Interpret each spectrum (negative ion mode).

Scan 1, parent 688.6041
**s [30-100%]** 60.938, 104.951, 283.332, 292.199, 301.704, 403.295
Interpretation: Ion formula C41H83ClNO4-; adduct and structure open. This ion alone may not settle the call. Much of the strong signal is not assigned to this ion. RT 12.6 min.

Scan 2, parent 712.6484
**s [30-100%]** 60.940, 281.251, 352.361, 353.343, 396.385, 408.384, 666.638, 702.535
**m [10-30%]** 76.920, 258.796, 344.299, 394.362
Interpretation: Tentative composition C43H86NO6-. A better scan would help confirm this. RT 12.8 min.

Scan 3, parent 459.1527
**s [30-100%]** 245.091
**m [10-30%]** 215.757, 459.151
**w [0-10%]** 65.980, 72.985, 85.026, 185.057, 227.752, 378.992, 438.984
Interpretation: Tentative formulas, best first: C21H23N4O8- (48% of fragment height). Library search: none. RT 12.7 min.

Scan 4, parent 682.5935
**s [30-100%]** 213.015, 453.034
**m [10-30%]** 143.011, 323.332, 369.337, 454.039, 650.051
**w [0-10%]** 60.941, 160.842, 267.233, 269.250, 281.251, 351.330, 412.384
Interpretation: Ion formula C42H81ClNO3-; adduct and structure open. This ion alone may not settle the call. Much of the strong signal is not assigned to this ion. RT 12.7 min.

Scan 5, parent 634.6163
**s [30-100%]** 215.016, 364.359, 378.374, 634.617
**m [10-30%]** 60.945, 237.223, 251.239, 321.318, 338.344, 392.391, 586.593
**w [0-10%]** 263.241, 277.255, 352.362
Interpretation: Ion formula C41H80NO3-; adduct and structure open. Estimated probability 0.95. RT 12.9 min.
Assigned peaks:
  237.223 = C16H29O-
  251.239 = C17H31O-
  277.255 = C19H33O-
  321.318 = C22H41O-
  338.344 = C22H44NO-
  364.359 = C24H46NO-
  378.374 = C25H48NO-
  392.391 = C26H50NO-
  586.593 = C40H76NO- (loss of CH4O2)
  634.617 = precursor

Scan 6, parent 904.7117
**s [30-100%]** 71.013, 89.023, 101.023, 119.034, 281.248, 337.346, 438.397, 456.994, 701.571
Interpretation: Tentative composition C50H98NO12-. A better scan would help confirm this. RT 12.6 min.

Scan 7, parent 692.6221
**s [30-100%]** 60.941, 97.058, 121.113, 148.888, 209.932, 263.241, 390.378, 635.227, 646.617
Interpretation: Tentative composition C43H82NO5-. Much of the strong signal is not assigned to this ion. RT 12.7 min.

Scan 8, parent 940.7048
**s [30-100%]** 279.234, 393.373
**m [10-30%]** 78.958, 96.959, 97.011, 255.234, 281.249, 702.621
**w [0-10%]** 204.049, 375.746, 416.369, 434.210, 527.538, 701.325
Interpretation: Likely formula C52H98NO8P ([M+HCOO]-, ion C53H99NO10P-). A better scan would help confirm this. Estimated probability 0.85. RT 12.6 min.
Assigned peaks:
  255.234 = C16H31O2-
  279.234 = C18H31O2-
  281.249 = C18H33O2-
  434.210 = C23H33NO5P-
  702.621 = C41H85NO5P-

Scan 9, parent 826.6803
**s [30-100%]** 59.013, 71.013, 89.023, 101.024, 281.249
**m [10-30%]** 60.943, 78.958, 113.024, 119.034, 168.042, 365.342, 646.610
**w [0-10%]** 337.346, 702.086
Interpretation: Tentative composition C48H92NO9-. This ion alone may not settle the call. RT 12.7 min.

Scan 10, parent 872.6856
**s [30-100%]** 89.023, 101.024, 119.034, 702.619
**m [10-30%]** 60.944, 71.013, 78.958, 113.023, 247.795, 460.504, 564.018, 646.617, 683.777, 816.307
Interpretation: Tentative composition C49H94NO11-. RT 12.7 min.

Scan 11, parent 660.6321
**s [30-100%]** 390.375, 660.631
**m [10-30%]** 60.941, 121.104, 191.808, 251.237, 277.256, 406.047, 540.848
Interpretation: A weak lead: Cer 43:2;O2, C43H83NO3, [M-H]-. Estimated probability 0.53. RT 12.9 min.
Assigned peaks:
  277.256 = C19H33O-
  390.375 = C26H48NO-
  660.631 = precursor

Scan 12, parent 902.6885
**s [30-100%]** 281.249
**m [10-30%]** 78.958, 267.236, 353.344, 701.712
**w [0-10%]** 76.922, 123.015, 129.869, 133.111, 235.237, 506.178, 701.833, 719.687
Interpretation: Ion formula C50H97NO10P-; adduct and structure open. A better scan would help confirm this. Estimated probability 0.96. RT 12.9 min.
Assigned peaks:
  78.958 = O3P-
  281.249 = C18H33O2-
  353.344 = C23H45O2-

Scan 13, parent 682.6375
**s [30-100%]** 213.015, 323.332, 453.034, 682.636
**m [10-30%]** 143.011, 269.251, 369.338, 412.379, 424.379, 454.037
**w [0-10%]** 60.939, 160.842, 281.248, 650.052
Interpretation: Ion formula C42H84NO5-; adduct and structure open. A better scan would help confirm this. The spectrum may be mixed. RT 12.7 min.

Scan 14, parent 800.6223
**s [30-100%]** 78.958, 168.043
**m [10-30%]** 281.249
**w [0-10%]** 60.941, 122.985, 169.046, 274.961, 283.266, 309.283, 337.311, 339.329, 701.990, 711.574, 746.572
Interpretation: Ion formula C45H87NO8P-; adduct and structure open. The spectrum may be mixed. RT 12.8 min.

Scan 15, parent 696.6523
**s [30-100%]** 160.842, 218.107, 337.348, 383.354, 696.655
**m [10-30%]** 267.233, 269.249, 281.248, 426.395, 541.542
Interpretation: Likely formula C43H87NO5 ([M-H]-, ion C43H86NO5-). Estimated probability 0.91. RT 13.0 min.
Assigned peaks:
  269.249 = C17H33O2-
  337.348 = C23H45O-
  383.354 = C24H47O3-
  426.395 = C26H52NO3-
  696.655 = precursor

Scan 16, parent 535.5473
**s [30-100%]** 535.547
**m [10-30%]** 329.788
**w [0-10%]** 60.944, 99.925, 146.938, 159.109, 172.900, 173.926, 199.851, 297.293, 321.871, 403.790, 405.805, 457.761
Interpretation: Reads as inorganic or metal-containing ion. Estimated probability 0.65. RT 12.9 min.

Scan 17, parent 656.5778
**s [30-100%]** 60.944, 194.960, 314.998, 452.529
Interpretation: Reads as inorganic or metal-containing ion. Estimated probability 0.65. RT 12.8 min.

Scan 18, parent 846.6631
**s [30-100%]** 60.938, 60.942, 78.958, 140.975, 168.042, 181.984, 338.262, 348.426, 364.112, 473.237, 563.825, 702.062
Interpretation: Tentative composition C47H93NO9P-. A better scan would help confirm this. Much of the strong signal is not assigned to this ion. RT 12.8 min.

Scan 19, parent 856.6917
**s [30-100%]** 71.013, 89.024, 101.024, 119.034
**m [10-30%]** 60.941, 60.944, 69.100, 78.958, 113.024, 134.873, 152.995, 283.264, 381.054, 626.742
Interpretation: Tentative composition C49H94NO10-. A better scan would help confirm this. RT 12.8 min.

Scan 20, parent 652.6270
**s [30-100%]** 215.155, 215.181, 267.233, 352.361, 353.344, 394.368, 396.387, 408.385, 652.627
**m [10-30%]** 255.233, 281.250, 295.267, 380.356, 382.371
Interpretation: Likely formula C41H83NO4 ([M-H]-, ion C41H82NO4-). Estimated probability 0.89. RT 12.7 min.
Assigned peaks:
  215.181 = C16H23-
  255.233 = C16H31O2-
  267.233 = C17H31O2-
  281.250 = C18H33O2-
  352.361 = C23H46NO-
  353.344 = C23H45O2-
  380.356 = C24H46NO2-
  382.371 = C24H48NO2-
  396.387 = C25H50NO2-
  408.385 = C26H50NO2-
  652.627 = precursor

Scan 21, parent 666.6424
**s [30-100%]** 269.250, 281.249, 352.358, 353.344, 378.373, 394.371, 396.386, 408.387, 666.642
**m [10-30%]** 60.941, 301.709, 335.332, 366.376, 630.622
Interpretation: Tentative composition C42H84NO4-. This ion alone may not settle the call. Estimated probability 0.63. RT 12.8 min.
Assigned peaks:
  269.250 = C17H33O2-
  281.249 = C18H33O2-
  335.332 = C23H43O-
  353.344 = C23H45O2-
  366.376 = C24H48NO-
  394.371 = C25H48NO2-
  396.386 = C25H50NO2-
  408.387 = C26H50NO2-
  630.622 = C42H80NO2- (loss of 2 H2O)
  666.642 = precursor

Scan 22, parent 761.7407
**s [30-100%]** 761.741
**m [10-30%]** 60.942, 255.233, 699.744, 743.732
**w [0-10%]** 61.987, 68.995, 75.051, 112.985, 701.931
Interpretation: Tentative composition C50H97O4-. RT 12.7 min.

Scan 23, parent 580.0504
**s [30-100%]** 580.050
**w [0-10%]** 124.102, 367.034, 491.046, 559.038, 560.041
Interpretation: Formula: undetermined. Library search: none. RT 12.9 min.

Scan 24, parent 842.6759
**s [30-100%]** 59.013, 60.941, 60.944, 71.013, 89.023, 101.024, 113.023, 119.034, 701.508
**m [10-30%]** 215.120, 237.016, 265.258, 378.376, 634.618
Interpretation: Ion formula C48H92NO10-; adduct and structure open. A better scan would help confirm this. RT 12.6 min.

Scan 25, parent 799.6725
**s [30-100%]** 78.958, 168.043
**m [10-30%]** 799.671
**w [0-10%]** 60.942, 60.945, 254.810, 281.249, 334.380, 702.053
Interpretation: Tentative composition C46H92N2O6P-. This ion alone may not settle the call. RT 12.8 min.

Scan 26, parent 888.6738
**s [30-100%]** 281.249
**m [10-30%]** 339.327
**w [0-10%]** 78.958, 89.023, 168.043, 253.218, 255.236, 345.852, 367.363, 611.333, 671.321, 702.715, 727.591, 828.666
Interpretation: A weak lead: PE 42:1, C47H92NO8P, [M+CH3COO]-. This ion alone may not settle the call. Estimated probability 0.60. RT 12.7 min.
Assigned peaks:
  168.043 = C4H11NO4P-
  253.218 = C16H29O2-
  281.249 = C18H33O2-
  339.327 = C22H43O2-
  702.715 = C47H92NO2-

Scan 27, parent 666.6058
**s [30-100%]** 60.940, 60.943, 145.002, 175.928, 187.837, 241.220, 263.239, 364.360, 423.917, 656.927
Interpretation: Tentative composition C41H80NO5-. Much of the strong signal is not assigned to this ion. RT 12.7 min.

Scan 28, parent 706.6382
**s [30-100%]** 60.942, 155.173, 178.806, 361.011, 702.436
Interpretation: Tentative composition C44H84NO5-. This ion alone may not settle the call. Much of the strong signal is not assigned to this ion. RT 12.9 min.

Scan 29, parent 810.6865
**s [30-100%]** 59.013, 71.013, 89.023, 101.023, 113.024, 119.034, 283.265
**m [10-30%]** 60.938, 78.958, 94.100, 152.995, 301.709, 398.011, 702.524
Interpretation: Tentative composition C48H92NO8-. RT 12.8 min.

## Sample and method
Sample origin: Danio rerio
Mass spectrometer: Thermo Q Exactive HF-X Orbitrap
Time: 4 weeks
Method: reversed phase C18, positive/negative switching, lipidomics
Material: muscle
Genotype: wild type
This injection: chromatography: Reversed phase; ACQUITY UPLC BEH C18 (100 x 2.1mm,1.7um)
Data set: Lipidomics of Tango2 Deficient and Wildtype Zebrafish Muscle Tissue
